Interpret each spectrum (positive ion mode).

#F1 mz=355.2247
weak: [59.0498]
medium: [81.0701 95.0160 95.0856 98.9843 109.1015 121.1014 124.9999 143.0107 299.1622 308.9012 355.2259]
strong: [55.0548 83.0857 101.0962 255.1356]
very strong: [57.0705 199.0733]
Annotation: C16H36O6P+; most likely C16H35O6P as [M+H]+. No structure assigned. RT = 9.3 min.
Fragment ions: 355.2259 C16H36O6P+ (precursor); 299.1622 C12H28O6P+ (C4H8 lost); 255.1356 C10H24O5P+; 199.0733 C6H16O5P+; 143.0107 C2H8O5P+; 124.9999 C2H6O4P+; 121.1014 C9H13+; 109.1015 C8H13+; 101.0962 C6H13O+; 98.9843 H4O4P+; 95.0856 C7H11+; 83.0857 C6H11+; 81.0701 C6H9+; 59.0498 C3H7O+; 57.0705 C4H9+; 55.0548 C4H7+
Ranked candidates for C16H35O6P [M+H]+: CCCCOCCOP(=O)(OCCCC)OCCOCCCC (in silico) 0.21; none of these 0.79

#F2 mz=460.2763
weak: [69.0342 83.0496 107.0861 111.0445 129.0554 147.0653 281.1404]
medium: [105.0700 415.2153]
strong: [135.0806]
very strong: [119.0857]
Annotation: Ranked ion formulas (unconfirmed): C19H42NO11+, score 0.51. Top candidate: [M+NH4]+ of C19H38O11. Under C19H42NO11+: peaks explained: 135.0806 C9H11O+, 119.0857 C9H11+, 105.0700 C8H9+. RT = 8.3 min

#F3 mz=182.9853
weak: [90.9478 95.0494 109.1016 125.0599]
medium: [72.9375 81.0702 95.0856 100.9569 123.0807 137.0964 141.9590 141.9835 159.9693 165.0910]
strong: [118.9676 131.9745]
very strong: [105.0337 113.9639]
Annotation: Likely inorganic or metal-containing ion. RT = 7.8 min

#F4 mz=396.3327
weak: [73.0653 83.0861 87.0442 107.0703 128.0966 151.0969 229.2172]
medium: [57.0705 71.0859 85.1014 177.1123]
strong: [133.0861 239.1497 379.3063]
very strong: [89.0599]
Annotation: [M+NH4]+ of C20H42O6; a weak lead is 2-[2-[2-[2-(2-decoxyethoxy)ethoxy]ethoxy]ethoxy]ethanol, CCCCCCCCCCOCCOCCOCCOCCOCCO or something close to it. RT = 9.1 min.
Fragment ions: 379.3063 C20H43O6+ (NH3 lost); 239.1497 C10H23O6+; 177.1123 C8H17O4+; 133.0861 C6H13O3+; 89.0599 C4H9O2+; 85.1014 C6H13+; 71.0859 C5H11+; 57.0705 C4H9+
Ranked candidates for C20H42O6 [M+NH4]+: 2-[2-[2-[2-(2-decoxyethoxy)ethoxy]ethoxy]ethoxy]ethanol, CCCCCCCCCCOCCOCCOCCOCCOCCO 0.52; CCCCC(C)CCCCOCCOCCOCCOCCOCCO 0.06; CCCCCCC(C)CCOCCOCCOCCOCCOCCO 0.05; CC(C)CCCCCCCOCCOCCOCCOCCOCCO 0.04; CCCCCC(C)CCCOCCOCCOCCOCCOCCO 0.04; none of these 0.29

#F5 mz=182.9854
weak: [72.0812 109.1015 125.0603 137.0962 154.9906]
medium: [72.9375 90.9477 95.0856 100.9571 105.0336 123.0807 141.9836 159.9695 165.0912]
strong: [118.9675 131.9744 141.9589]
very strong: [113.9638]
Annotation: Likely inorganic or metal-containing ion. RT = 8.4 min

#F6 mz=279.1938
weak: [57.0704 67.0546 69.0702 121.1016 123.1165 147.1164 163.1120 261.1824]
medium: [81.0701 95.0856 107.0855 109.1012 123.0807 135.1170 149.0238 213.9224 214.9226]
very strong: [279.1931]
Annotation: Neutral losses: H2O to 261.1824. Fragments with one fitting formula: 163.1120 C11H15O+, 147.1164 C11H15+, 135.1170 C10H15+, 123.1165 C9H15+, 123.0807 C8H11O+, 109.1012 C8H13+, 107.0855 C8H11+, 95.0856 C7H11+, 81.0701 C6H9+, 69.0702 C5H9+, 67.0546 C5H7+, 57.0704 C4H9+. Ranked ion formulas (unconfirmed): C15H28NaO3+, score 0.11. RT = 7.9 min

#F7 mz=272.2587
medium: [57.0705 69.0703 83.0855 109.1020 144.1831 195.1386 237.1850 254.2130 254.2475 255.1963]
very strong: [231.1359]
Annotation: The ion is C16H34NO2+. Much of the strong signal is not assigned to this ion. RT = 7.9 min

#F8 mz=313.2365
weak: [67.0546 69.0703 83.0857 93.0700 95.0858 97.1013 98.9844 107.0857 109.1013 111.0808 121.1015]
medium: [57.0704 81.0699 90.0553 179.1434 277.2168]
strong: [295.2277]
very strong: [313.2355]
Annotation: Fragments with one fitting formula: 121.1015 C9H13+, 111.0808 C7H11O+, 109.1013 C8H13+, 107.0857 C8H11+, 97.1013 C7H13+, 95.0858 C7H11+, 93.0700 C7H9+, 90.0553 C3H8NO2+, 83.0857 C6H11+, 81.0699 C6H9+, 69.0703 C5H9+, 67.0546 C5H7+, 57.0704 C4H9+. RT = 9.1 min

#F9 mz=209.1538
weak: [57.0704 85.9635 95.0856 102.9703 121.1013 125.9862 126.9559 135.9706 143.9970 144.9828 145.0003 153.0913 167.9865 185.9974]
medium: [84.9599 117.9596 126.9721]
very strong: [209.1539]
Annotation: Best ion formula, uncertain: C13H21O2+. RT = 8.9 min

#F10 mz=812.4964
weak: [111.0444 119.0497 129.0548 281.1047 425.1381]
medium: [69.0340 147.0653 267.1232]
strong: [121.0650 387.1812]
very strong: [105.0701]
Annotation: Fragments with one fitting formula: 121.0650 C8H9O+, 105.0701 C8H9+, 69.0340 C4H5O+. RT = 7.2 min

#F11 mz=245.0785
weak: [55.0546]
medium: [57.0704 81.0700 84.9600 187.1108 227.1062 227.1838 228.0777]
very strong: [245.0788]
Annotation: The ion is C12H14NaO4+. This ion alone may not settle the call. RT = 6.9 min

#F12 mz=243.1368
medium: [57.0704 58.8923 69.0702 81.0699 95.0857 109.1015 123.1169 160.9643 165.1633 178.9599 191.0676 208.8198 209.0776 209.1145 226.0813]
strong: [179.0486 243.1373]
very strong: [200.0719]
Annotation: Fragments with one fitting formula: 165.1633 C12H21+, 123.1169 C9H15+, 109.1015 C8H13+, 95.0857 C7H11+, 81.0699 C6H9+, 69.0702 C5H9+, 57.0704 C4H9+. RT = 9.2 min

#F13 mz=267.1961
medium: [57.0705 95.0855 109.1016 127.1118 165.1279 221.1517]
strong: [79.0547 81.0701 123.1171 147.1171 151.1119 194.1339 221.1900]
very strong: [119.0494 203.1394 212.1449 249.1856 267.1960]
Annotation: Best ion formula, uncertain: C16H27O3+. This spectrum alone may not be enough to confirm it. RT = 8.0 min.
Fragment ions: 267.1960 C16H27O3+ (precursor); 249.1856 C16H25O2+ (H2O lost); 221.1900 C15H25O+ (CH2O2 lost); 165.1279 C11H17O+; 151.1119 C10H15O+; 147.1171 C11H15+; 127.1118 C8H15O+; 123.1171 C9H15+; 119.0494 C8H7O+; 109.1016 C8H13+; 95.0855 C7H11+; 81.0701 C6H9+; 79.0547 C6H7+; 57.0705 C4H9+

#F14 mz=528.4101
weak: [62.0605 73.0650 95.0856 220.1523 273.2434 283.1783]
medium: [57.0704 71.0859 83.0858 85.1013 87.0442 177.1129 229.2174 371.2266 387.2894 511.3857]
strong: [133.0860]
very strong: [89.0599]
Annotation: Likely CCCCCCCCCCOCCOCCOCCOCCOCCOCCOCCOCCO or a close isomer (C26H54O9, [M+NH4]+). RT = 9.1 min.
Fragment ions: 511.3857 C26H55O9+ (NH3 lost); 371.2266 C16H35O9+; 273.2434 C16H33O3+; 229.2174 C14H29O2+; 177.1129 C8H17O4+; 133.0860 C6H13O3+; 95.0856 C7H11+; 89.0599 C4H9O2+; 87.0442 C4H7O2+; 85.1013 C6H13+; 83.0858 C6H11+; 71.0859 C5H11+; 57.0704 C4H9+
Ranked candidates for C26H54O9 [M+NH4]+: CCCCCCCCCCOCCOCCOCCOCCOCCOCCOCCOCCO 0.71; none of these 0.29

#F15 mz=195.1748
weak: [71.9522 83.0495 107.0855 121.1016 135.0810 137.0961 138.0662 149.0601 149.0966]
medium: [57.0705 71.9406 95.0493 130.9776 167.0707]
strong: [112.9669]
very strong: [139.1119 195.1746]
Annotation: C13H23O+; most likely C13H22O as [M+H]+. No structure assigned. RT = 8.6 min.
Fragment ions: 195.1746 C13H23O+ (precursor); 139.1119 C9H15O+ (C4H8 lost); 95.0493 C6H7O+; 57.0705 C4H9+

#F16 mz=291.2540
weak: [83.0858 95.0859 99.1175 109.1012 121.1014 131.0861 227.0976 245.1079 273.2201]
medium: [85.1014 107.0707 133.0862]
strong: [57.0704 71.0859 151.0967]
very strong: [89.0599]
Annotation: Likely 2-[2-(2-decoxyethoxy)ethoxy]ethanol, CCCCCCCCCCOCCOCCOCCO or a close isomer (C16H34O4, [M+H]+). Class: Organooxygen compounds. RT = 9.0 min.
Fragment ions: 151.0967 C6H15O4+; 107.0707 C4H11O3+; 85.1014 C6H13+; 71.0859 C5H11+; 57.0704 C4H9+
Ranked candidates for C16H34O4 [M+H]+: 2-[2-(2-decoxyethoxy)ethoxy]ethanol, CCCCCCCCCCOCCOCCOCCO 0.72; none of these 0.28

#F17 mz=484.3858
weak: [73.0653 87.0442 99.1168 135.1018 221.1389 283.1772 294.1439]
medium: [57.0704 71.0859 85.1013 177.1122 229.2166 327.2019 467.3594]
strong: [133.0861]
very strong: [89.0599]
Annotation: [M+NH4]+ of C24H50O8; a weak lead is CCCCCCCCCCOCCOCCOCCOCCOCCOCCOCCO or something close to it. RT = 9.1 min.
Fragment ions: 467.3594 C24H51O8+ (NH3 lost); 327.2019 C14H31O8+; 229.2166 C14H29O2+; 177.1122 C8H17O4+; 133.0861 C6H13O3+; 89.0599 C4H9O2+; 85.1013 C6H13+; 73.0653 C4H9O+; 71.0859 C5H11+; 57.0704 C4H9+
Ranked candidates for C24H50O8 [M+NH4]+: CCCCCCCCCCOCCOCCOCCOCCOCCOCCOCCO 0.67; none of these 0.33

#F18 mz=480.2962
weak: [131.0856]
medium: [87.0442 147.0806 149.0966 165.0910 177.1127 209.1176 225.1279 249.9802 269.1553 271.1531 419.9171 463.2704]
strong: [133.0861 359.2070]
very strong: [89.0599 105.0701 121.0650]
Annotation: C26H42NO7+; most likely C26H38O7 as [M+NH4]+. No structure assigned. RT = 8.0 min.
Fragment ions: 463.2704 C26H39O7+ (NH3 lost); 359.2070 C18H31O7+; 271.1531 C14H23O5+; 225.1279 C16H17O+; 209.1176 C12H17O3+; 165.0910 C10H13O2+; 149.0966 C10H13O+; 147.0806 C10H11O+; 131.0856 C10H11+; 121.0650 C8H9O+; 105.0701 C8H9+; 87.0442 C4H7O2+

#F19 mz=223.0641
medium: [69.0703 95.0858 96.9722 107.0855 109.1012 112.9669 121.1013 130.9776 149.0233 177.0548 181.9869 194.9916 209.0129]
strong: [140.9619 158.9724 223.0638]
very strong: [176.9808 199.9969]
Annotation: Fragments with one fitting formula: 107.0855 C8H11+, 95.0858 C7H11+, 69.0703 C5H9+. RT = 8.5 min

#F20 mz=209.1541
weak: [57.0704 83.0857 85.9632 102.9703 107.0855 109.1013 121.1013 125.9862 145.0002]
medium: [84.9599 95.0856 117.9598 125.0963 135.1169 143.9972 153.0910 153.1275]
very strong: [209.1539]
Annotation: The ion is C13H21O2+. RT = 7.5 min.
Fragment ions: 209.1539 C13H21O2+ (precursor); 153.1275 C10H17O+ (C3H4O lost); 153.0910 C9H13O2+ (C4H8 lost); 135.1169 C10H15+ (C3H6O2 lost); 125.0963 C8H13O+ (C5H8O lost); 121.1013 C9H13+ (C4H8O2 lost); 109.1013 C8H13+; 107.0855 C8H11+; 95.0856 C7H11+; 83.0857 C6H11+; 57.0704 C4H9+

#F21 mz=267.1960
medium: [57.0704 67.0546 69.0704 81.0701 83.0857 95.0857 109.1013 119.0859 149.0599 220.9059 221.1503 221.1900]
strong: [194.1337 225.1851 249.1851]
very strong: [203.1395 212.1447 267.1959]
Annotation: The ion is C16H27O3+. RT = 8.3 min

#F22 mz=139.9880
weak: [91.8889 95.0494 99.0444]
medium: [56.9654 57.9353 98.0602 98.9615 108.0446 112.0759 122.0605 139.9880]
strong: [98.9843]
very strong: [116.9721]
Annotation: Likely inorganic or metal-containing ion. RT = 8.9 min

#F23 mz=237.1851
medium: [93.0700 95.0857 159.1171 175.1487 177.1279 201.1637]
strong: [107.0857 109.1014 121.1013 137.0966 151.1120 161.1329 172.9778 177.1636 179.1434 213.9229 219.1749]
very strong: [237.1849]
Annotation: The ion is C15H25O2+. RT = 7.0 min.
Fragment ions: 237.1849 C15H25O2+ (precursor); 219.1749 C15H23O+ (H2O lost); 201.1637 C15H21+ (2 H2O lost); 179.1434 C12H19O+ (C3H6O lost); 177.1636 C13H21+ (C2H4O2 lost); 177.1279 C12H17O+ (C3H8O lost); 175.1487 C13H19+ (C2H6O2 lost); 161.1329 C12H17+ (C3H8O2 lost); 159.1171 C12H15+ (C3H10O2 lost); 151.1120 C10H15O+ (C5H10O lost); 137.0966 C9H13O+; 121.1013 C9H13+; 109.1014 C8H13+; 107.0857 C8H11+; 95.0857 C7H11+; 93.0700 C7H9+

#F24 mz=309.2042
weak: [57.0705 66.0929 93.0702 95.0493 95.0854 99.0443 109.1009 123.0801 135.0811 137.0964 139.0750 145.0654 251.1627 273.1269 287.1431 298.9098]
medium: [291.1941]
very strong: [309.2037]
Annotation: Best ion formula, uncertain: C16H30NaO4+. RT = 7.0 min.
Fragment ions: 309.2037 C16H30NaO4+ (precursor); 291.1941 C16H28NaO3+ (H2O lost); 251.1627 C13H24NaO3+ (C3H6O lost); 139.0750 C8H11O2+; 137.0964 C9H13O+; 135.0811 C9H11O+; 123.0801 C8H11O+; 109.1009 C8H13+; 99.0443 C5H7O2+; 95.0854 C7H11+; 95.0493 C6H7O+; 93.0702 C7H9+; 57.0705 C4H9+

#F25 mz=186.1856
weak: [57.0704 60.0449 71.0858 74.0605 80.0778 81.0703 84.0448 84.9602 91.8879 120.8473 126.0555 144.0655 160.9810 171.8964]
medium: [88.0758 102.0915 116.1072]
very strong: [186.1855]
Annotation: Best ion formula, uncertain: C11H24NO+. This spectrum alone may not be enough to confirm it. RT = 7.8 min.
Fragment ions: 186.1855 C11H24NO+ (precursor); 116.1072 C6H14NO+ (C5H10 lost); 102.0915 C5H12NO+ (C6H12 lost); 88.0758 C4H10NO+ (C7H14 lost); 81.0703 C6H9+; 74.0605 C3H8NO+; 71.0858 C5H11+; 60.0449 C2H6NO+; 57.0704 C4H9+
Ranked candidates for C11H23NO [M+H]+: undecanamide, CCCCCCCCCCC(N)=O 0.22; none of these 0.78

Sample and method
Organism: Mus musculus
MS platform: Q Exactive
Preparation in this study: Microflow LC on a Q Exactive.
Study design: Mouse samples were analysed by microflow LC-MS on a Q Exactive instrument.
Sample metadata: method: microflow LC, Q Exactive
Title: 07192021 samples QE data
